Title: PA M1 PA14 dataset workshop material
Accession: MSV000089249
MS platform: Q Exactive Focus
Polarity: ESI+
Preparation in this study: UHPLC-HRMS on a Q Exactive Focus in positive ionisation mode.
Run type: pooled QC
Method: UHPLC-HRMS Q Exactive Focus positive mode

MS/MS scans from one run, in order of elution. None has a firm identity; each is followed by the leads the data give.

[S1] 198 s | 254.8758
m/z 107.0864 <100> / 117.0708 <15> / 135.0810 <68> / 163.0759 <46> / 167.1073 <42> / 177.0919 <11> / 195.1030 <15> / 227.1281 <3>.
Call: No annotation.

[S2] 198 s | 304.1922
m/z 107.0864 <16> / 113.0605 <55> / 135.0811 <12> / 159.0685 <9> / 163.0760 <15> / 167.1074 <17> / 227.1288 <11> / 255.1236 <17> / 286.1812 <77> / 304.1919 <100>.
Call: Best ion formula, uncertain: C18H26NO3+.
Fragment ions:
- 107.0864 = C8H11+ loss of C10H15NO3
- 113.0605 = C6H9O2+ loss of C12H17NO
- 135.0811 = C9H11O+ loss of C9H15NO2
- 159.0685 = C10H9NO+•
- 163.0760 = C10H11O2+ loss of C8H15NO
- 167.1074 = C10H15O2+ loss of C8H11NO
- 286.1812 = C18H24NO2+ loss of H2O
- 304.1919 = C18H26NO3+ precursor

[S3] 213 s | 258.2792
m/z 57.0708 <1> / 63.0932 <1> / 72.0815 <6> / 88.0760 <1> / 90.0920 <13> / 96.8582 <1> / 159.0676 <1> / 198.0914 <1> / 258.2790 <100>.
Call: Tentatively dodecyl-(2-hydroxyethyl)-dimethylazanium, CCCCCCCCCCCC[N+](C)(C)CCO or a related isomer (C16H36NO, [M]+).
Ranked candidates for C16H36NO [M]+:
- dodecyl-(2-hydroxyethyl)-dimethylazanium, CCCCCCCCCCCC[N+](C)(C)CCO: 0.65
- something else: 0.35
Fragment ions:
- 57.0708 = C4H9+
- 72.0815 = C4H10N+ loss of C12H26O
- 88.0760 = C4H10NO+ loss of C12H26
- 90.0920 = C4H12NO+ loss of C12H24
- 258.2790 = C16H36NO+ precursor

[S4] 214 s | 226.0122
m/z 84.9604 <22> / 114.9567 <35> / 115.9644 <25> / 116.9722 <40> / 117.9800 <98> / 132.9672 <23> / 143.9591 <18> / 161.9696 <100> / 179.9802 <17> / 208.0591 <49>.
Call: Likely inorganic or metal-containing ion.

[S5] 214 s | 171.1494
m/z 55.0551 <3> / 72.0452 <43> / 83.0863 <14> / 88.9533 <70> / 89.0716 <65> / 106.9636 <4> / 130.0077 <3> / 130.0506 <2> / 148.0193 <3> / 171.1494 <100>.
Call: Tentatively 3-Cyclohexyl-1,1-dimethylurea, CN(C)C(=O)NC1CCCCC1 (C9H18N2O, [M+H]+).
Ranked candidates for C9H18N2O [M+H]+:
- 3-Cyclohexyl-1,1-dimethylurea, CN(C)C(=O)NC1CCCCC1: 0.55
- something else: 0.45
Fragment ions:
- 72.0452 = C3H6NO+ loss of C6H13N
- 83.0863 = C6H11+ loss of C3H8N2O
- 89.0716 = C3H9N2O+ loss of C6H10
- 171.1494 = C9H19N2O+ precursor

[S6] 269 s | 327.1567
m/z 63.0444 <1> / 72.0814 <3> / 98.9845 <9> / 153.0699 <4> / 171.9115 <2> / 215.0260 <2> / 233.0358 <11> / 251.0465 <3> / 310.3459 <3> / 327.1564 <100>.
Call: The ion is C18H24NaO4+. This ion alone may not settle the call.

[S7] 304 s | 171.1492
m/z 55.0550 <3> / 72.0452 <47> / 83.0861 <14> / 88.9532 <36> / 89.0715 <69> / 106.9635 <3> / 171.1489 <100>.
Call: Tentatively 3-Cyclohexyl-1,1-dimethylurea, CN(C)C(=O)NC1CCCCC1 (C9H18N2O, [M+H]+).
Ranked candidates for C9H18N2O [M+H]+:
- 3-Cyclohexyl-1,1-dimethylurea, CN(C)C(=O)NC1CCCCC1: 0.56
- something else: 0.44
Fragment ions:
- 55.0550 = C4H7+ loss of C5H12N2O
- 72.0452 = C3H6NO+ loss of C6H13N
- 83.0861 = C6H11+ loss of C3H8N2O
- 89.0715 = C3H9N2O+ loss of C6H10
- 171.1489 = C9H19N2O+ precursor

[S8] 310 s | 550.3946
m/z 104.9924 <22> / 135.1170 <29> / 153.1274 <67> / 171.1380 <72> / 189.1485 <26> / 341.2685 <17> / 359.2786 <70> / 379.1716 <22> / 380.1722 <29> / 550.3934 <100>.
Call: Tentatively CCCCCCCCCCCC(CC(=O)OC(CCCCC)CC(=O)O)OC1OC(C)C(O)C(O)C1O or a related isomer (C28H52O9, [M+NH4]+).
Fragment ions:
- 135.1170 = C10H15+
- 153.1274 = C10H17O+
- 171.1380 = C10H19O2+
- 189.1485 = C10H21O3+
- 341.2685 = C20H37O4+
- 359.2786 = C20H39O5+ loss of C8H17NO4
- 550.3934 = C28H56NO9+ precursor
